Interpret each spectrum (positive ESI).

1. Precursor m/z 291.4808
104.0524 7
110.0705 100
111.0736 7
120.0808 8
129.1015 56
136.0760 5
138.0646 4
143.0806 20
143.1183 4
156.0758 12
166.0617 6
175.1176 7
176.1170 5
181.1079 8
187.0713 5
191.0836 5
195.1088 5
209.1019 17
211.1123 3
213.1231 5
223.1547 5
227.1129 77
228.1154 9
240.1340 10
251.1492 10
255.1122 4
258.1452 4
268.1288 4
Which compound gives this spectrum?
No annotation. Observed at 3.5 min.

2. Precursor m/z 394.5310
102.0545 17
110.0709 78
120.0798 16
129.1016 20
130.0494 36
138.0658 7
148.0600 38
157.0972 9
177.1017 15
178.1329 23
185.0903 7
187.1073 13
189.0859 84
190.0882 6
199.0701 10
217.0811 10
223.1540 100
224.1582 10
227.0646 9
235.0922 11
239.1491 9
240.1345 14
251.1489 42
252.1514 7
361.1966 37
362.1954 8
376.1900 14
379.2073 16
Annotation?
Low-mass fragments fit 130.0494 C5H8NO3+, 120.0798 C8H10N+, 102.0545 C4H8NO2+. Possible markers: 120.0798 (phenylalanine immonium). Observed at 3.5 min.

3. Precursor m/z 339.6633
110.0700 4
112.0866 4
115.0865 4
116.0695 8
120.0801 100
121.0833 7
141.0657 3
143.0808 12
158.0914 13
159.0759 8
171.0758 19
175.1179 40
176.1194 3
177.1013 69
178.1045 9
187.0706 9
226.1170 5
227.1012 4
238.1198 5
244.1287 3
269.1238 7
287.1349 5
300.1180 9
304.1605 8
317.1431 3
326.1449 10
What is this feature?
Low-mass fragments fit 120.0801 C8H10N+, 116.0695 C5H10NO2+. Possible markers: 120.0801 (phenylalanine immonium). Observed at 3.5 min.

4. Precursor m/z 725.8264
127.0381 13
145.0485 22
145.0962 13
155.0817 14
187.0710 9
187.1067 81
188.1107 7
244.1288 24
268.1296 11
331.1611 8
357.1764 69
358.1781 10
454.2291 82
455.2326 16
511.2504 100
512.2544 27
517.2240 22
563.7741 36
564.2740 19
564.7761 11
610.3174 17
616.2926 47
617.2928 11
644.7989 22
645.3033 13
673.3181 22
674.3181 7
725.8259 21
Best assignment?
Precursor loses C6H10O5 to 563.7741. Low-mass fragments fit 145.0962 C6H13N2O2+. Observed at 3.5 min.

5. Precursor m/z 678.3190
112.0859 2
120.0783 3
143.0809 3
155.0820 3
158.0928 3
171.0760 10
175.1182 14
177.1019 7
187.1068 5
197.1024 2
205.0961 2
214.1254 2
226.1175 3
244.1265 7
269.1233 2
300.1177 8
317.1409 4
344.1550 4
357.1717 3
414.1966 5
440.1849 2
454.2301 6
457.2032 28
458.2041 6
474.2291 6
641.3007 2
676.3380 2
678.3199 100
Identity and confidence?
Low-mass fragments fit 143.0809 C6H11N2O2+, 112.0859 C5H10N3+. Observed at 3.5 min.

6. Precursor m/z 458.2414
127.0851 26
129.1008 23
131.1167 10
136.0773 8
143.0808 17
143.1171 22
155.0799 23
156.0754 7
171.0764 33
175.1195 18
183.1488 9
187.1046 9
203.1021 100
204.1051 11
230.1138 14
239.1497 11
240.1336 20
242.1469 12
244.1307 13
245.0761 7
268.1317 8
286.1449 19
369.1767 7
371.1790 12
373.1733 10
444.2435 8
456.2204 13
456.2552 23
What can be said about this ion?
Low-mass fragments fit 156.0754 C6H10N3O2+, 143.0808 C6H11N2O2+. Observed at 3.6 min.

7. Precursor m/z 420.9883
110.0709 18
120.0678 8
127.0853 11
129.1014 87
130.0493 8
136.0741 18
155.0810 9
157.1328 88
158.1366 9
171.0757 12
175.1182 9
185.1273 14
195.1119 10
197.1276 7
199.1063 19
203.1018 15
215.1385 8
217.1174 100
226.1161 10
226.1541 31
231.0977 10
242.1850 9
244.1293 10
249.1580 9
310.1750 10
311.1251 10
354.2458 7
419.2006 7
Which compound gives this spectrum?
Low-mass fragments fit 171.0757 C7H11N2O3+, 130.0493 C5H8NO3+. Observed at 3.6 min.

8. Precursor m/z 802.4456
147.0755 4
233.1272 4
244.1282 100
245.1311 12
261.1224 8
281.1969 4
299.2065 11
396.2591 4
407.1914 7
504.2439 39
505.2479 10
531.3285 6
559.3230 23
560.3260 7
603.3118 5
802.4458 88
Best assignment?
Tentatively CC(NC(=O)C(N)CCCCN)C(=O)NC(C(=O)N1CCCC1C(=O)NC(Cc1ccc(O)cc1)C(=O)N1CCCC1C(=O)NC(CCC(N)=O)C(=O)O)C(C)C or a related isomer (C38H59N9O10, [M+H]+). Likely class: Carboxylic acids and derivatives. Confidence 0.52. Observed at 3.7 min.
Candidates for C38H59N9O10 [M+H]+, with the chance of each: CC(NC(=O)C(N)CCCCN)C(=O)NC(C(=O)N1CCCC1C(=O)NC(Cc1ccc(O)cc1)C(=O)N1CCCC1C(=O)NC(CCC(N)=O)C(=O)O)C(C)C 52% | CC(N)C(=O)NC(CCCCN)C(=O)NC(C(=O)N1CCCC1C(=O)NC(Cc1ccc(O)cc1)C(=O)N1CCCC1C(=O)NC(CCC(N)=O)C(=O)O)C(C)C (in silico) 4% | other 44%
Assigned peaks: 802.4458 = C38H60N9O10+ precursor | 504.2439 = C24H34N5O7+ | 299.2065 = C14H27N4O3+ | 281.1969 = C14H25N4O2+ | 261.1224 = C14H17N2O3+ | 233.1272 = C13H17N2O2+

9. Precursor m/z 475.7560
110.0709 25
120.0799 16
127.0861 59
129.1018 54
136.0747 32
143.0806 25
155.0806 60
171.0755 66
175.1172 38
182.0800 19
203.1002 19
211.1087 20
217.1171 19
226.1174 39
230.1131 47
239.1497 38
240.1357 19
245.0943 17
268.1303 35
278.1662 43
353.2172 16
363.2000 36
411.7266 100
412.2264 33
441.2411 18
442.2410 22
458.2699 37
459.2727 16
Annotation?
Low-mass fragments fit 171.0755 C7H11N2O3+, 143.0806 C6H11N2O2+, 120.0799 C8H10N+. Possible markers: 120.0799 (phenylalanine immonium). Observed at 3.8 min.

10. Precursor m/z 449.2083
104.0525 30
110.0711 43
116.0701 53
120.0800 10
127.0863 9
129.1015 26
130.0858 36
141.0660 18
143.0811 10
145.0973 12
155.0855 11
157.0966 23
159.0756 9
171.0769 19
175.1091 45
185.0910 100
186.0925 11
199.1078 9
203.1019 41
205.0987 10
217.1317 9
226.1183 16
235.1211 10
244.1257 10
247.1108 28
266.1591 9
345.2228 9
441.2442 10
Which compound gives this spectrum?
Tentatively CSCCC(NC(=O)C(NC(=O)C(N)C(C)O)C(C)O)C(=O)N1CCCC1C(=O)O or a related isomer (C18H32N4O7S, [M+H]+). Confidence 0.62. Observed at 3.8 min.
Candidates for C18H32N4O7S [M+H]+, with the chance of each: CSCCC(NC(=O)C(NC(=O)C(N)C(C)O)C(C)O)C(=O)N1CCCC1C(=O)O 62% | other 38%
Assigned peaks: 266.1591 = C11H24NO6+ | 247.1108 = C10H19N2O3S+ | 226.1183 = C10H16N3O3+ | 217.1317 = C13H17N2O+ | 205.0987 = C8H17N2O2S+ | 203.1019 = C8H15N2O4+ | 199.1078 = C9H15N2O3+ | 185.0910 = C8H13N2O3+ | 175.1091 = C10H13N3+• | 171.0769 = C7H11N2O3+ | 159.0756 = C6H11N2O3+ | 157.0966 = C7H13N2O2+ | 155.0855 = C12H11+ | 145.0973 = C6H13N2O2+ | 143.0811 = C6H11N2O2+ | 141.0660 = C6H9N2O2+ | 130.0858 = C6H12NO2+ | 129.1015 = C6H13N2O+ | 127.0863 = C6H11N2O+ | 120.0800 = C8H10N+ | 116.0701 = C5H10NO2+ | 110.0711 = C5H8N3+ | 104.0525 = C4H10NS+

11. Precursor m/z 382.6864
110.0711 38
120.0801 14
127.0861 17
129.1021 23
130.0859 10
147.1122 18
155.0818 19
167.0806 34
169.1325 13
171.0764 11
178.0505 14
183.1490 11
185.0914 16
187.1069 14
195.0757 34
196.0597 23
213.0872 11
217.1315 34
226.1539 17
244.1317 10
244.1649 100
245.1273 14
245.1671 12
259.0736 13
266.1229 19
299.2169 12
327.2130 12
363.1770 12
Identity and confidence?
Low-mass fragments fit 147.1122 C6H15N2O2+, 129.1021 C6H13N2O+, 120.0801 C8H10N+. Observed at 3.8 min.

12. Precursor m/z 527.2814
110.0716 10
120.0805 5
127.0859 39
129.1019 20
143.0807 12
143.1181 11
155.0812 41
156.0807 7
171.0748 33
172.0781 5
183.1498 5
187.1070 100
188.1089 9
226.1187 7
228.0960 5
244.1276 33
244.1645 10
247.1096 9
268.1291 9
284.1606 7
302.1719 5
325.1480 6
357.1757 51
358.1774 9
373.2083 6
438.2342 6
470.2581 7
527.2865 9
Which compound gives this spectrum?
Likely formula C23H38N6O8 ([M+H]+, ion C23H39N6O8+). Confidence 0.76. Observed at 3.8 min.
Assigned peaks: 527.2865 = C23H39N6O8+ precursor | 470.2581 = C21H36N5O7+ (loss of C2H3NO) | 438.2342 = C20H32N5O6+ (loss of C3H7NO2) | 357.1757 = C15H25N4O6+ | 325.1480 = C14H21N4O5+ | 284.1606 = C13H22N3O4+ | 268.1291 = C12H18N3O4+ | 244.1645 = C11H22N3O3+ | 244.1276 = C10H18N3O4+ | 226.1187 = C10H16N3O3+ | 187.1070 = C8H15N2O3+ | 156.0807 = C11H10N+ | 155.0812 = C7H11N2O2+ | 143.1181 = C7H15N2O+ | 143.0807 = C6H11N2O2+ | 129.1019 = C6H13N2O+ | 127.0859 = C6H11N2O+ | 120.0805 = C8H10N+ | 110.0716 = C5H8N3+

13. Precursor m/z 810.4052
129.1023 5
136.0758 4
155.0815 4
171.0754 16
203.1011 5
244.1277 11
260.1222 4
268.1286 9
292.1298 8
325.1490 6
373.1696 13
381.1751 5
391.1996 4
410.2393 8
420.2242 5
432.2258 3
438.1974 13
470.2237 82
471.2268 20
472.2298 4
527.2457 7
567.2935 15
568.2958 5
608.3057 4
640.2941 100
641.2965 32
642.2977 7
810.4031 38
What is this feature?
Low-mass fragments fit 171.0754 C7H11N2O3+, 129.1023 C6H13N2O+. Observed at 3.8 min.

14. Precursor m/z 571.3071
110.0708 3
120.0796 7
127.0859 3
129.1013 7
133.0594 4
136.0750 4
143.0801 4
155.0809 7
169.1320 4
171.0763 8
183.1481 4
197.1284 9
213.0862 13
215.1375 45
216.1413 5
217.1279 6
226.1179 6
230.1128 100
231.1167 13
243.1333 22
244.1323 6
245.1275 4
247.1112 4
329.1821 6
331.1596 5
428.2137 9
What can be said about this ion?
Tentative composition C25H43N6O9+. Confidence 0.57. Observed at 3.9 min.
Candidates for C25H42N6O9 [M+H]+, with the chance of each: CCC(C)C(NC(=O)C(N)CCC(=O)O)C(=O)NC(C(=O)N1CCCC1C(=O)NC(CC(N)=O)C(=O)O)C(C)C 29% | other 71%
Assigned peaks: 428.2137 = C18H30N5O7+ | 331.1596 = C13H23N4O6+ | 245.1275 = C14H17N2O2+ | 244.1323 = C15H18NO2+ | 230.1128 = C9H16N3O4+ | 226.1179 = C10H16N3O3+ | 217.1279 = C8H17N4O3+ | 215.1375 = C10H19N2O3+ | 197.1284 = C10H17N2O2+ | 171.0763 = C7H11N2O3+ | 169.1320 = C9H17N2O+ | 155.0809 = C7H11N2O2+ | 129.1013 = C6H13N2O+ | 120.0796 = C8H10N+

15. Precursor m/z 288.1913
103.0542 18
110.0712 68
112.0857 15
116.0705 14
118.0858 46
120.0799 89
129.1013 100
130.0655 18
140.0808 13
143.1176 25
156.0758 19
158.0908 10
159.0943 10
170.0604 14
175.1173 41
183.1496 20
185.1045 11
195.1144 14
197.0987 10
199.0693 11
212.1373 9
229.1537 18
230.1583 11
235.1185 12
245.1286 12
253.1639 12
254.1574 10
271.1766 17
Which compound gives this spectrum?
Likely formula C13H25N3O4 ([M+H]+, ion C13H26N3O4+). This scan alone may not settle the call. Confidence 0.91. Observed at 3.9 min.
Assigned peaks: 229.1537 = C11H21N2O3+ (loss of C2H5NO) | 212.1373 = C10H18N3O2+ (loss of C3H8O2) | 183.1496 = C10H19N2O+ | 156.0758 = C6H10N3O2+ | 143.1176 = C7H15N2O+ | 140.0808 = C6H10N3O+ | 130.0655 = C9H8N+ | 129.1013 = C6H13N2O+ | 120.0799 = C8H10N+ | 118.0858 = C5H12NO2+ | 116.0705 = C5H10NO2+ | 112.0857 = C5H10N3+ | 110.0712 = C5H8N3+ | 103.0542 = C8H7+

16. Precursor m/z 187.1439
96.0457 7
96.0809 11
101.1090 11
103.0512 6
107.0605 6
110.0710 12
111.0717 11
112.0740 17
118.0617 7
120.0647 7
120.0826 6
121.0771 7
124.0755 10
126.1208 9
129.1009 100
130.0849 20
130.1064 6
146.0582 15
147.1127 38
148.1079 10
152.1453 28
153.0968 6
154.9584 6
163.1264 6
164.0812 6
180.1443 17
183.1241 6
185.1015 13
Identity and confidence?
Likely formula C9H18N2O2 ([M+H]+, ion C9H19N2O2+). Confidence 0.85. Observed at 4.0 min.
Assigned peaks: 147.1127 = C6H15N2O2+ (loss of C3H4) | 130.0849 = C6H12NO2+ (loss of C3H7N) | 129.1009 = C6H13N2O+ (loss of C3H6O) | 124.0755 = C7H10NO+ (loss of C2H9NO) | 107.0605 = C6H7N2+ (loss of C3H12O2) | 96.0809 = C6H10N+ (loss of C3H9NO2)

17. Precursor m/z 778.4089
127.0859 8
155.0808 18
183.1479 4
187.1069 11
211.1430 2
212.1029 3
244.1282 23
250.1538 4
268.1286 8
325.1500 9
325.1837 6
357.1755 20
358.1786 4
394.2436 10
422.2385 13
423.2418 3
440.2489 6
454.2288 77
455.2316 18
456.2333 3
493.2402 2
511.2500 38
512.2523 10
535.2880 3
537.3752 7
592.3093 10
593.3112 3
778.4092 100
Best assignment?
Likely formula C35H55N9O11 ([M+H]+, ion C35H56N9O11+). Confidence 0.71. Observed at 4.0 min.
Candidates for C35H55N9O11 [M+H]+, with the chance of each: CC(C)CC(NC(=O)C1CCCN1C(=O)CN)C(=O)NCC(=O)N1CCCC1C(=O)N1CC(O)CC1C(=O)NCC(=O)N1CCCC1C(=O)NC(C)C(=O)O (in silico) 11% | other 89%
Assigned peaks: 778.4092 = C35H56N9O11+ precursor | 250.1538 = C13H20N3O2+ | 187.1069 = C8H15N2O3+ | 183.1479 = C10H19N2O+ | 155.0808 = C7H11N2O2+ | 127.0859 = C6H11N2O+

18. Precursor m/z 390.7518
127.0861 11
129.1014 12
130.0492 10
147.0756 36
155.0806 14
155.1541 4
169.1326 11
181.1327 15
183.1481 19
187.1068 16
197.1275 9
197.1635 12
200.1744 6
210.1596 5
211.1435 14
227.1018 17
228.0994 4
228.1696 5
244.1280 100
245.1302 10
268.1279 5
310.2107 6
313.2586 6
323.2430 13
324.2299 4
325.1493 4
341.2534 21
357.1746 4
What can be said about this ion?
Low-mass fragments fit 147.0756 C5H11N2O3+, 130.0492 C5H8NO3+. Observed at 4.0 min.

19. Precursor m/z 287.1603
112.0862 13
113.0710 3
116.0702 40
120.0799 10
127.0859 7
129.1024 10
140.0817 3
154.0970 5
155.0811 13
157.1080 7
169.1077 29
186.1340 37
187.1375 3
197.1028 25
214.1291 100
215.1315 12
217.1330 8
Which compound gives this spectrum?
Low-mass fragments fit 129.1024 C6H13N2O+, 120.0799 C8H10N+, 116.0702 C5H10NO2+, 112.0862 C5H10N3+. Observed at 4.0 min.

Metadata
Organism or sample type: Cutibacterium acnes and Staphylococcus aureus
Instrument: maXis
Study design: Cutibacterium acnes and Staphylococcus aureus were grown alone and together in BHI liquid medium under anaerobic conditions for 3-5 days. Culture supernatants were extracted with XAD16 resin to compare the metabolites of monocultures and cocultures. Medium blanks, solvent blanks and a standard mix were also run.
Setting: anaerobic culture
Medium: BHI liquid medium
Strain: KPA171202 and JE2
Method: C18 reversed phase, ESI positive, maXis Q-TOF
Treatment: coculture
Material: culture supernatant XAD16 extract
Data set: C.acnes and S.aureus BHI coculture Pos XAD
